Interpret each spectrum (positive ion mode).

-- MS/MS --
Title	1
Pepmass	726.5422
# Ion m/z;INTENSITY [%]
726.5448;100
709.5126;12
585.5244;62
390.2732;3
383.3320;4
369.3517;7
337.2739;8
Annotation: Best ion formula, uncertain: C41H77NO7P+. Likely class: Glycerophospholipids. (p = 0.70). Retention 6.8 min.
Assigned peaks: 337.2739 = C21H37O3+ | 369.3517 = C27H45+ | 383.3320 = C27H43O+ | 585.5244 = C39H69O3+ | 726.5448 = C41H77NO7P+ precursor

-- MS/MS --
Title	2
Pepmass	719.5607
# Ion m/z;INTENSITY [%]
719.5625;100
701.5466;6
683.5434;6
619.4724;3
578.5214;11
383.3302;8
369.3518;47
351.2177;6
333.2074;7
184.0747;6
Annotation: Ion C47H75O5+, likely [M+H]+ of C47H74O5; structure open. Likely class: Steroids and steroid derivatives. (p = 0.84). Retention 6.8 min.
Assigned peaks: 184.0747 = C9H12O4+• | 333.2074 = C20H29O4+ | 351.2177 = C20H31O5+ | 369.3518 = C27H45+ | 383.3302 = C27H43O+ | 619.4724 = C41H63O4+ | 683.5434 = C47H71O3+ | 719.5625 = C47H75O5+ precursor

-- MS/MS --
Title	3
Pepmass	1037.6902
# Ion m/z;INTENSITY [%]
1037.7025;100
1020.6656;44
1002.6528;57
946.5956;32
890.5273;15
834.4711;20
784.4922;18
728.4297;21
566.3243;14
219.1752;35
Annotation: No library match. Formula: undetermined. Neutral losses: NH3 to 1020.6656, H2O + NH3 to 1002.6528. Retention 7.5 min.

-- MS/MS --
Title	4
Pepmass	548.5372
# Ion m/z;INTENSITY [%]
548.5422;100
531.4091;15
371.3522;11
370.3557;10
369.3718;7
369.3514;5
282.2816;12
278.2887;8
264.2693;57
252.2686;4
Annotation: Ion formula C36H70NO2+; adduct and structure open. Likely class: Sphingolipids. This scan alone may not settle the call. (p = 0.92). Retention 7.5 min.
Assigned peaks: 252.2686 = C17H34N+ | 264.2693 = C18H34N+ | 282.2816 = C18H36NO+ | 369.3718 = C24H49O2+ | 548.5422 = C36H70NO2+ precursor

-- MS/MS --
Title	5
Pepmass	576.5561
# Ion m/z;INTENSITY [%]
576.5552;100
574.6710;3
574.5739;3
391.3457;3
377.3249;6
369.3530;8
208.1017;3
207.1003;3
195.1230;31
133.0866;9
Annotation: Ion C34H74NO5+, likely [M+NH4]+ of C34H70O5; structure open. This scan alone may not settle the call. (p = 0.81). Retention 7.5 min.
Structure candidates for C34H70O5 [M+NH4]+, most likely first: CCCCCCCCCCCCCCCCCCCCCCCCCCOCCOCCOCCOCCO (in silico), p=12% | CCCCCCCCCCCCCOCCOCCOCCOCCOCCCCCCCCCCCCC, p=5% | something else, p=83%
Assigned peaks: 195.1230 = C8H19O5+ | 576.5552 = C34H74NO5+ precursor

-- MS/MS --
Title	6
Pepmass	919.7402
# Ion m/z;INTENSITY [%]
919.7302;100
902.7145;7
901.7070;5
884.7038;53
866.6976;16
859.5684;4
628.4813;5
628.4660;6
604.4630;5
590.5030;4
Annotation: Best ion formula, uncertain: C55H100NO9+. What was isolated is the M+1 isotope of that ion. (p = 0.81). Retention 7.5 min.

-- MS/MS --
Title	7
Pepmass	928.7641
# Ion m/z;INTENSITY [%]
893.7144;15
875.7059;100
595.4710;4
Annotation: Best ion formula, uncertain: C57H102NO8+. Retention 7.6 min.

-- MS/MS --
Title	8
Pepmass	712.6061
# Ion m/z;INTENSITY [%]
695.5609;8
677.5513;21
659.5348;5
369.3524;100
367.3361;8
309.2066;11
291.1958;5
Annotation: A weak lead: CE 22:7, C49H74O2, [M+NH4]+. (p = 0.62). Retention 7.6 min.
Assigned peaks: 367.3361 = C27H43+ | 369.3524 = C27H45+

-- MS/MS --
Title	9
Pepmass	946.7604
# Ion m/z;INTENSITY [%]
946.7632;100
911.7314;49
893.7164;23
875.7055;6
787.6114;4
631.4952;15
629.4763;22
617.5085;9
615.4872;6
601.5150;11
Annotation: Best ion formula, uncertain: C57H102NO9+. What was isolated is the M+2 isotope of that ion. (p = 0.53). Retention 7.6 min.

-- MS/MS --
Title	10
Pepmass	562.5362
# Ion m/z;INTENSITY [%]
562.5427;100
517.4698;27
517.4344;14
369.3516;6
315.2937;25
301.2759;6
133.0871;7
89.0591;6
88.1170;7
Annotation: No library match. Formula: undetermined. Low-mass fragments fit 133.0871 C6H13O3+, 89.0591 C4H9O2+. Retention 7.6 min.

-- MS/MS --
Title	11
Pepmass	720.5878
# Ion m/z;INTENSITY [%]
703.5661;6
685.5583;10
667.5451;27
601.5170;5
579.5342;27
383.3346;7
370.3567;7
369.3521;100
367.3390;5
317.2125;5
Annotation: [M+NH4]+ of C47H74O4; best candidate, uncertain: CCCCCC(O)C=CC1C(=O)C=CC1CC=CCCCC(=O)OC1CCC2(C)C(=CCC3C2CCC2(C)C(C(C)CCCC(C)C)CCC32)C1. Likely class: Steroids and steroid derivatives. (p = 0.63). Retention 7.7 min.
Structure candidates for C47H74O4 [M+NH4]+, most likely first: CCCCCC(O)C=CC1C(=O)C=CC1CC=CCCCC(=O)OC1CCC2(C)C(=CCC3C2CCC2(C)C(C(C)CCCC(C)C)CCC32)C1, p=63% | something else, p=37%
Assigned peaks: 317.2125 = C20H29O3+ | 367.3390 = C27H43+ | 369.3521 = C27H45+ | 579.5342 = C37H71O4+ | 667.5451 = C47H71O2+ | 685.5583 = C47H73O3+ | 703.5661 = C47H75O4+

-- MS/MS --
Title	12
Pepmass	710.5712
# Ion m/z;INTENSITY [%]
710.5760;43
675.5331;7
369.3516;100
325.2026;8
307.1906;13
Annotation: Best ion formula, uncertain: C45H76NO5+. (p = 0.68). Retention 7.7 min.
Assigned peaks: 307.1906 = C18H27O4+ | 325.2026 = C18H29O5+ | 369.3516 = C27H45+ | 675.5331 = C45H71O4+ | 710.5760 = C45H76NO5+ precursor

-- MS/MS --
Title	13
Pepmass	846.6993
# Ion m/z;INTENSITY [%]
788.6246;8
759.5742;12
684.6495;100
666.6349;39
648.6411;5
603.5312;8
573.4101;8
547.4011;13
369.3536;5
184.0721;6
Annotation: Likely the lipid HexCer 42:0;O4 (C48H95NO10, [M+H]+). This scan alone may not settle the call. (p = 0.88). Retention 8.1 min.
Assigned peaks: 369.3536 = C27H45+ | 666.6349 = C46H82O2+• | 684.6495 = C42H86NO5+ | 788.6246 = C44H86NO10+

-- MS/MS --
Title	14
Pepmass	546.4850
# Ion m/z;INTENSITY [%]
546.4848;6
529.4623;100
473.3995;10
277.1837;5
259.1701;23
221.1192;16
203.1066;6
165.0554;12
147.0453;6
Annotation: Tentatively CCCCCCCCCCCCCCCCCCOC(=O)C=Cc1cc(C(C)(C)C)c(O)c(C(C)(C)C)c1 or a related isomer (C35H60O3, [M+NH4]+). (p = 0.67). Retention 8.4 min.
Structure candidates for C35H60O3 [M+NH4]+, most likely first: CCCCCCCCCCCCCCCCCCOC(=O)C=Cc1cc(C(C)(C)C)c(O)c(C(C)(C)C)c1, p=67% | something else, p=33%
Assigned peaks: 147.0453 = C9H7O2+ | 165.0554 = C9H9O3+ | 203.1066 = C13H15O2+ | 221.1192 = C13H17O3+ | 259.1701 = C17H23O2+ | 473.3995 = C31H53O3+ | 529.4623 = C35H61O3+ | 546.4848 = C35H64NO3+ precursor

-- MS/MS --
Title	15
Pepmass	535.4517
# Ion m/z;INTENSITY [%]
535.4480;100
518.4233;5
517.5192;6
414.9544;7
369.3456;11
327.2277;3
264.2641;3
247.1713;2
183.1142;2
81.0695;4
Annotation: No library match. Formula: undetermined. Low-mass fragments fit 81.0695 C6H9+. Retention 8.5 min.

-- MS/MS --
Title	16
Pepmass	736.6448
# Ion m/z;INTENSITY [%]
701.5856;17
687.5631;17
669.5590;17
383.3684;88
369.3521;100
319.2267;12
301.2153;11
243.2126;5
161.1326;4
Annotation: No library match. Tentative formulas, best first: C45H86NO6+, score 0.71. The first would be C45H82O6 as [M+NH4]+. Assuming C45H86NO6+: fragments: 383.3684 C28H47+, 369.3521 C27H45+, 319.2267 C20H31O3+, 301.2153 C20H29O2+, 243.2126 C18H27+, 161.1326 C12H17+. Retention 8.7 min.

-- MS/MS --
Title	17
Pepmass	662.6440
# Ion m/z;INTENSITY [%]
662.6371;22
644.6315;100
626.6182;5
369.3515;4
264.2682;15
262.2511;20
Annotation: Ion formula C43H84NO3+; adduct and structure open. This scan alone may not settle the call. Retention 8.8 min.

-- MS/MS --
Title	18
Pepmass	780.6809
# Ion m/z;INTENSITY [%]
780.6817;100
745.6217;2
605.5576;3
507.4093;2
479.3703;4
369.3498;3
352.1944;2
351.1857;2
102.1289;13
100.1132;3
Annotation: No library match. Formula: undetermined. Low-mass fragments fit 102.1289 C6H16N+, 100.1132 C6H14N+. Retention 8.8 min.

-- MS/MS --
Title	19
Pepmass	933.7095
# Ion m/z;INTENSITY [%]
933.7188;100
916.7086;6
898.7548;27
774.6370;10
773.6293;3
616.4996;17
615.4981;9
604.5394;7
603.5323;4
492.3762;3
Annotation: Best ion formula, uncertain: C57H98NaO8+. Another ion of the same compound would help confirm this. Retention 8.8 min.

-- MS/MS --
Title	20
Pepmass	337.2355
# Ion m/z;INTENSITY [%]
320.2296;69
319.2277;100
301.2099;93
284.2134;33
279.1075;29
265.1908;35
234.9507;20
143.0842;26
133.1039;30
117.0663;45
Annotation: Best ion formula, uncertain: C20H33O4+. This scan alone may not settle the call. Retention 8.8 min.

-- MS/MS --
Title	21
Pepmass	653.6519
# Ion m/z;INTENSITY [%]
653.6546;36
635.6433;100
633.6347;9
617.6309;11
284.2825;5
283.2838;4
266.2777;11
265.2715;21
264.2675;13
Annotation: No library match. Tentative formulas, best first: C41H85N2O3+, score 0.75. The first would be C41H84N2O3 as [M+H]+. Neutral losses: H2O to 635.6433, 2 H2O to 617.6309. Retention 9.0 min.

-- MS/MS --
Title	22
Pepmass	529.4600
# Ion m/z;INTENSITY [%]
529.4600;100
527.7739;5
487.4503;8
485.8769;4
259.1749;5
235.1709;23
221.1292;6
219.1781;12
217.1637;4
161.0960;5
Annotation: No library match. Formula: undetermined. Neutral losses: C2H2O to 487.4503. Retention 9.0 min.

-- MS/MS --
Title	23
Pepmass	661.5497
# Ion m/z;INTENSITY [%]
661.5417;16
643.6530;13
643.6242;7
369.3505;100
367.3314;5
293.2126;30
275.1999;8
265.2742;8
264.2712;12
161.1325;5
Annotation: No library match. Tentative formulas, best first: C40H73N2O5+, score 0.17. Retention 9.3 min.

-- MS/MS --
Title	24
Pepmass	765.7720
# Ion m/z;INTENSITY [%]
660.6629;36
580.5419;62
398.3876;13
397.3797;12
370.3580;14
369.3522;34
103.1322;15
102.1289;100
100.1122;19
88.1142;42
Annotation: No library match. Formula: undetermined. Low-mass fragments fit 102.1289 C6H16N+, 100.1122 C6H14N+. Retention 9.4 min.

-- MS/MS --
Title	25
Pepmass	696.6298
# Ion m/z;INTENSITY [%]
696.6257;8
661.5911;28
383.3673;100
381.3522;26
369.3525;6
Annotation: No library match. Tentative formulas, best first: C46H82NO3+, score 0.87. The first would be C46H78O3 as [M+NH4]+. Assuming C46H82NO3+: main product ions: 661.5911 C46H77O2+, 383.3673 C28H47+, 381.3522 C28H45+, 369.3525 C27H45+. Retention 9.5 min.

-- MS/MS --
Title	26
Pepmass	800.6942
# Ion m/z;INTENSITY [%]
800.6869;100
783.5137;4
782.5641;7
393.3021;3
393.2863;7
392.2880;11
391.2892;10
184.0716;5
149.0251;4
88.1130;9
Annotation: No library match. Formula: undetermined. Low-mass fragments fit 88.1130 C5H14N+. Retention 9.6 min.

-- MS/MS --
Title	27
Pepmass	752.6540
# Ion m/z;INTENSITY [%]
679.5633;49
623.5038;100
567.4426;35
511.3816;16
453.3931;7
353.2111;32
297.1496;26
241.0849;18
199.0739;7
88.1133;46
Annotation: Best ion formula, uncertain: C49H86NO4+. Another ion of the same compound would help confirm this. (p = 0.67). Retention 9.7 min.
Assigned peaks: 88.1133 = C5H14N+ | 297.1496 = C19H21O3+ | 353.2111 = C23H29O3+ | 453.3931 = C28H53O4+ | 511.3816 = C33H51O4+ | 567.4426 = C37H59O4+ | 623.5038 = C41H67O4+

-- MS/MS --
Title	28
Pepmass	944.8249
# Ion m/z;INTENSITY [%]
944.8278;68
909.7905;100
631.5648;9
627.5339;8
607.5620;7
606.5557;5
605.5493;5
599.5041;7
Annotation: Best ion formula, uncertain: C59H110NO7+. Retention 9.7 min.
Assigned peaks: 599.5041 = C39H67O4+ | 605.5493 = C39H73O4+ | 627.5339 = C41H71O4+ | 631.5648 = C41H75O4+ | 909.7905 = C59H105O6+ | 944.8278 = C59H110NO7+ precursor

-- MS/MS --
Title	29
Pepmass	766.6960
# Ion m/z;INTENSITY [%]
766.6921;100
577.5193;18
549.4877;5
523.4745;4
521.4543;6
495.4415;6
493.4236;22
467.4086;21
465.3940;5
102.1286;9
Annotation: Ion formula C47H92NO6+; adduct and structure open. Likely class: Glycerolipids. (p = 1.00). Retention 9.9 min.
Assigned peaks: 465.3940 = C29H53O4+ | 467.4086 = C29H55O4+ | 495.4415 = C31H59O4+ | 523.4745 = C33H63O4+ | 549.4877 = C35H65O4+ | 577.5193 = C37H69O4+ | 766.6921 = C47H92NO6+ precursor

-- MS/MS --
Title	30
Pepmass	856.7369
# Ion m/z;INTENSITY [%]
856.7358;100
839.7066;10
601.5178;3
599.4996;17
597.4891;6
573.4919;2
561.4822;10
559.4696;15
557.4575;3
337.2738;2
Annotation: Best ion formula, uncertain: C54H98NO6+. This scan alone may not settle the call. Retention 10.0 min.

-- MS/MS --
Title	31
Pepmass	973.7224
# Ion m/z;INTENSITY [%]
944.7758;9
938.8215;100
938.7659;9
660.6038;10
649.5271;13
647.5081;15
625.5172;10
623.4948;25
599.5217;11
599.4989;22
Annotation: Best ion formula, uncertain: C63H98NaO6+. Another ion of the same compound would help confirm this. Retention 10.0 min.

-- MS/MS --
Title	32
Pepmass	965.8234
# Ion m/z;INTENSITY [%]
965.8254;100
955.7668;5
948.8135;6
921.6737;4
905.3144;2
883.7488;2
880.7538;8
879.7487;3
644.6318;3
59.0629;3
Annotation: Best ion formula, uncertain: C61H109N2O6+. Another ion of the same compound would help confirm this. Retention 10.5 min.

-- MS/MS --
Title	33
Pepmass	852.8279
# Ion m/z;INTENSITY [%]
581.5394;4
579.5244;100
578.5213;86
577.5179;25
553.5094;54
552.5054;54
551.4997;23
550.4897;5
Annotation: Best ion formula, uncertain: C54H108NO5+. What was isolated is the M+2 isotope of that ion. Retention 10.6 min.

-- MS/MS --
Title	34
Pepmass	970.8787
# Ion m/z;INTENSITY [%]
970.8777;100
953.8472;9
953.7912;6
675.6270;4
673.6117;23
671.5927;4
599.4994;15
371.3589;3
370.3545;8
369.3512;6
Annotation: Ion formula C62H116NO6+; adduct and structure open. This scan alone may not settle the call. Retention 11.1 min.

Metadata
Organism or sample type: Rattus norvegicus
Material: plasma
Method: reversed phase LC-QTOF
Genotype: low capacity runner
Treatment: caloric restriction 40%
Feeding state: Fed
Time: 52 weeks of diet
Title: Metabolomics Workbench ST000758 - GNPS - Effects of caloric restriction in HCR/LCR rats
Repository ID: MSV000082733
